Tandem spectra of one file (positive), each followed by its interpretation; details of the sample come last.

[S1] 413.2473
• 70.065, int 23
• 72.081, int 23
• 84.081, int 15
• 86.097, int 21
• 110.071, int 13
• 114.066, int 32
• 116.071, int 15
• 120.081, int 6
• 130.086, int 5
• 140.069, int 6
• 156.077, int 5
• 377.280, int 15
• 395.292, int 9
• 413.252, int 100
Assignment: Low-mass fragments fit 130.086 C6H12NO2+, 120.081 C8H10N+, 116.071 C5H10NO2+, 114.066 C4H8N3O+, 110.071 C5H8N3+, 86.097 C5H12N+, 84.081 C5H10N+, 72.081 C4H10N+, 70.065 C4H8N+. Commonly read as 120.081 (phenylalanine immonium), 110.071 (histidine immonium), 86.097 (leucine or isoleucine immonium), though other structures fit. Retention time: 145 s.

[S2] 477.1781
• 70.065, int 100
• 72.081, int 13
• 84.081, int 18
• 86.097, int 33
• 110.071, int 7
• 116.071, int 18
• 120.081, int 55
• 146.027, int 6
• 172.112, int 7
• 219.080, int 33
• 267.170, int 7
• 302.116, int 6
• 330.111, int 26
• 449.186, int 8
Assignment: Low-mass fragments fit 172.112 C12H14N+, 120.081 C8H10N+, 116.071 C5H10NO2+, 110.071 C5H8N3+, 86.097 C5H12N+, 84.081 C5H10N+, 72.081 C4H10N+, 70.065 C4H8N+. Commonly read as 120.081 (phenylalanine immonium), 86.097 (leucine or isoleucine immonium), 84.081 (lysine or pipecolate immonium), though other structures fit. Retention time: 149 s.

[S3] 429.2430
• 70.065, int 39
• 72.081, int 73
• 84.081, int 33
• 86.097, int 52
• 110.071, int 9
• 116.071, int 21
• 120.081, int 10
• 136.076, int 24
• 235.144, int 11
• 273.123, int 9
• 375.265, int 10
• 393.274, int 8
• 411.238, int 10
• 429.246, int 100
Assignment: Candidate ion formulas, none certain: C17H37N2O10+, score 0.10. Low-mass fragments fit 120.081 C8H10N+, 116.071 C5H10NO2+, 110.071 C5H8N3+, 86.097 C5H12N+, 84.081 C5H10N+, 72.081 C4H10N+, 70.065 C4H8N+. Commonly read as 86.097 (leucine or isoleucine immonium), 84.081 (lysine or pipecolate immonium), 70.065 (proline immonium), though other structures fit. Retention time: 147 s.

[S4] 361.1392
• 86.096, int 11 <C5H12N+>
• 131.049, int 11 <C9H7O+>
• 212.107, int 28 <C14H14NO+>
• 256.097, int 62 <C15H14NO3+>
• 257.100, int 11
• 258.112, int 49 <C15H16NO3+>
• 283.107, int 29 <C16H15N2O3+ (loss of C2H6O3)>
• 284.091, int 100 <C16H14NO4+ (loss of C2H7NO2)>
• 285.095, int 19
• 298.107, int 24 <C17H16NO4+ (loss of CH5NO2)>
• 301.118, int 43 <C16H17N2O4+ (loss of C2H4O2)>
• 308.091, int 41 <C18H14NO4+ (loss of 2 H2O + NH3)>
• 326.102, int 84 <C18H16NO5+ (loss of H2O + NH3)>
• 327.105, int 19
Assignment: Ion formula probably C18H21N2O6+. Another ion of the same compound would help confirm this. Retention time: 148 s.

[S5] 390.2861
• 57.070, int 11 <C4H9+>
• 70.065, int 19
• 71.086, int 17 <C5H11+>
• 72.081, int 17
• 84.081, int 28
• 86.097, int 26
• 88.076, int 10
• 107.085, int 11 <C8H11+>
• 116.071, int 14
• 120.081, int 13
• 130.086, int 11
• 149.023, int 100 <C8H5O3+>
• 167.034, int 10 <C8H7O4+>
• 291.195, int 11 <C18H27O3+ (loss of C2H13NO3)>
Assignment: Ion formula probably C20H40NO6+. This scan alone may not settle the call. Retention time: 149 s.

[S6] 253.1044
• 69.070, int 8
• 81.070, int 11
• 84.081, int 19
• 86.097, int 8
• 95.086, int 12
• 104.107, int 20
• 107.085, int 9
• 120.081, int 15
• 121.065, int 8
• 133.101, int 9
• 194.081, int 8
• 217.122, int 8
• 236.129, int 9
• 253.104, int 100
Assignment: Low-mass fragments fit 120.081 C8H10N+, 107.085 C8H11+, 104.107 C5H14NO+, 95.086 C7H11+, 86.097 C5H12N+, 84.081 C5H10N+, 81.070 C6H9+, 69.070 C5H9+. Commonly read as 120.081 (phenylalanine immonium), 104.107 (choline), 86.097 (leucine or isoleucine immonium), though other structures fit. Retention time: 146 s.

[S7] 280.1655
• 84.081, int 3
• 120.081, int 2
• 121.101, int 3
• 163.112, int 2
• 189.102, int 2
• 191.082, int 11 <C10H11N2O2+ (loss of C4H11NO)>
• 217.097, int 20 <C12H13N2O2+ (loss of C2H9NO)>
• 218.100, int 3
• 227.127, int 2
• 234.124, int 4
• 235.108, int 100 <C12H15N2O3+ (loss of C2H7N)>
• 236.111, int 15
• 245.138, int 12
• 246.142, int 2
Assignment: Ion formula probably C14H22N3O3+. Retention time: 145 s.

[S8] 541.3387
• 70.065, int 8 <C4H8N+>
• 72.081, int 7 <C4H10N+>
• 84.081, int 5 <C5H10N+>
• 86.097, int 7 <C5H12N+>
• 100.076, int 100 <C5H10NO+>
• 107.049, int 5 <C7H7O+>
• 112.112, int 5 <C7H14N+>
• 171.149, int 34 <C9H19N2O+>
• 205.134, int 6 <C12H17N2O+>
• 206.118, int 48 <C12H16NO2+>
• 207.121, int 5
• 257.090, int 16
• 277.191, int 11 <C16H25N2O2+>
• 541.339, int 59 <precursor>
Assignment: Likely formula C30H44N4O5 ([M+H]+, ion C30H45N4O5+). Class: Phenols. Retention time: 144 s.
Possible structures for C30H44N4O5 [M+H]+ (probability): CC(=O)NCCCNCCCCN(CCCNC(=O)CCc1ccc(O)cc1)C(=O)CCc1ccc(O)cc1 (in silico) 20% | other 80%

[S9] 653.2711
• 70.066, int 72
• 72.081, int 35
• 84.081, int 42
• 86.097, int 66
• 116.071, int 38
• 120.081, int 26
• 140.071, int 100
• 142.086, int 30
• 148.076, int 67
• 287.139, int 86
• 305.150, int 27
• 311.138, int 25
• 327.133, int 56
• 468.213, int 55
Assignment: Low-mass fragments fit 140.071 C7H10NO2+, 120.081 C8H10N+, 116.071 C5H10NO2+, 86.097 C5H12N+, 84.081 C5H10N+, 72.081 C4H10N+, 70.066 C4H8N+. Commonly read as 120.081 (phenylalanine immonium), 86.097 (leucine or isoleucine immonium), 84.081 (lysine or pipecolate immonium), though other structures fit. Retention time: 146 s.

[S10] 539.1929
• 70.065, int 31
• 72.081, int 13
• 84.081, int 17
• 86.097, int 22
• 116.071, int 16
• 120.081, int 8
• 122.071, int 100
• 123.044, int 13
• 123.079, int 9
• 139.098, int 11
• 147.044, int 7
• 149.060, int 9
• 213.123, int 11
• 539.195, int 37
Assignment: Low-mass fragments fit 139.098 C6H11N4+, 123.044 C7H7O2+, 122.071 C6H8N3+, 120.081 C8H10N+, 116.071 C5H10NO2+, 86.097 C5H12N+, 84.081 C5H10N+, 72.081 C4H10N+, 70.065 C4H8N+. Commonly read as 86.097 (leucine or isoleucine immonium), 84.081 (lysine or pipecolate immonium), 70.065 (proline immonium), though other structures fit. Retention time: 146 s.

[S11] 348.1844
• 71.049, int 17 <C4H7O+>
• 107.086, int 23 <C8H11+>
• 109.101, int 13 <C8H13+>
• 123.044, int 13 <C7H7O2+>
• 125.096, int 15 <C8H13O+>
• 126.022, int 14 <C2H8NO3S+>
• 137.096, int 20 <C9H13O+>
• 149.060, int 100 <C9H9O2+>
• 151.075, int 14 <C9H11O2+>
• 177.091, int 22 <C11H13O2+>
• 195.102, int 44 <C11H15O3+>
• 205.159, int 28 <C14H21O+>
• 223.169, int 55 <C14H23O2+>
• 348.185, int 30 <precursor>
Assignment: Likely formula C16H29NO5S ([M+H]+, ion C16H30NO5S+). This scan alone may not settle the call. Retention time: 146 s.

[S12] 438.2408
• 70.065, int 26 <C4H8N+>
• 72.081, int 37 <C4H10N+>
• 84.081, int 23 <C5H10N+>
• 86.097, int 32 <C5H12N+>
• 116.071, int 17 <C5H10NO2+>
• 147.044, int 24 <C9H7O2+>
• 201.054, int 29 <C12H9O3+>
• 204.102, int 21 <C12H14NO2+>
• 251.070, int 27 <C16H11O3+>
• 256.060, int 19 <C14H10NO4+>
• 292.201, int 16 <C16H26N3O2+>
• 323.092, int 13
• 350.139, int 47 <C21H20NO4+ (loss of C4H12N2)>
• 438.239, int 100 <precursor>
Assignment: Likely formula C25H31N3O4 ([M+H]+, ion C25H32N3O4+). This scan alone may not settle the call. Retention time: 145 s.
Possible structures for C25H31N3O4 [M+H]+ (probability): Lunarine, O=C1CCC23C=CC(=O)NCCCCNCCCNC(=O)C=Cc4ccc(c2c4)OC3C1 17% | Dicoumaroyl Spermidine, O=C(C=Cc1ccc(O)cc1)NCCCCNCCCNC(=O)C=Cc1ccc(O)cc1 13% | O=C1CCC23C=CC(=O)NCCCNCCCCNC(=O)C=Cc4ccc(c2c4)OC3C1 3% | other 67%

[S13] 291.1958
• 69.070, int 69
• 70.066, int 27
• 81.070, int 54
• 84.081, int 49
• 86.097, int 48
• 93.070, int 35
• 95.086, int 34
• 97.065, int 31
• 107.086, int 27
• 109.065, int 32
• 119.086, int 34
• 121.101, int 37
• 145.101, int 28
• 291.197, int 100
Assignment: Low-mass fragments fit 145.101 C11H13+, 119.086 C9H11+, 109.065 C7H9O+, 107.086 C8H11+, 97.065 C6H9O+, 95.086 C7H11+, 93.070 C7H9+, 86.097 C5H12N+, 84.081 C5H10N+, 81.070 C6H9+, 70.066 C4H8N+, 69.070 C5H9+. Commonly read as 86.097 (leucine or isoleucine immonium), 84.081 (lysine or pipecolate immonium), 70.066 (proline immonium), though other structures fit. Retention time: 147 s.

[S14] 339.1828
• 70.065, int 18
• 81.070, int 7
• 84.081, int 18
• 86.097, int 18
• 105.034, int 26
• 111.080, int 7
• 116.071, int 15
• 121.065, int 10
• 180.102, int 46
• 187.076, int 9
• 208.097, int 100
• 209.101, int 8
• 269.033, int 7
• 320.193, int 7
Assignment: Candidate ion formulas, none certain: C18H28ClN2O2+, score 0.15. Low-mass fragments fit 121.065 C8H9O+, 116.071 C5H10NO2+, 86.097 C5H12N+, 84.081 C5H10N+, 81.070 C6H9+, 70.065 C4H8N+. Commonly read as 86.097 (leucine or isoleucine immonium), 84.081 (lysine or pipecolate immonium), 70.065 (proline immonium), though other structures fit. Retention time: 146 s.

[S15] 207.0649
• 73.065, int 10
• 84.960, int 35
• 91.054, int 31 <C7H7+ benzyl/tropylium>
• 119.049, int 66 <C8H7O+ (loss of C3H4O3)>
• 119.086, int 9 <C9H11+ (loss of C2O4)>
• 143.997, int 19
• 147.044, int 57 <C9H7O2+ coumaroyl acylium>
• 147.081, int 19
• 149.060, int 18 <C9H9O2+ (loss of C2H2O2)>
• 161.096, int 15
• 175.039, int 100 <C10H7O3+ (loss of CH4O)>
• 176.042, int 15
• 192.042, int 19 <C10H8O4+•>
• 207.065, int 49 <precursor>
Assignment: [M+H-H2O]+ of C11H12O5, probably Sinapic acid, COc1cc(C=CC(=O)O)cc(OC)c1O. Class: Cinnamic acids and derivatives. Retention time: 147 s.
Possible structures for C11H12O5 [M+H-H2O]+ (probability): Sinapic acid, COc1cc(C=CC(=O)O)cc(OC)c1O 80% | other 20%

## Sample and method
Organism or sample type: Mus musculus
MS platform: Q Exactive
Study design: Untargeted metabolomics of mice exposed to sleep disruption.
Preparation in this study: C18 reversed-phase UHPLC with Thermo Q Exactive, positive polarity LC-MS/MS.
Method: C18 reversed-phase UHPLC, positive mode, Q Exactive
Treatment: sleep disruption (group not specified)
Strain: C57BL/6N
Title: ONR MouseStudy
Keywords: Sleep disruption
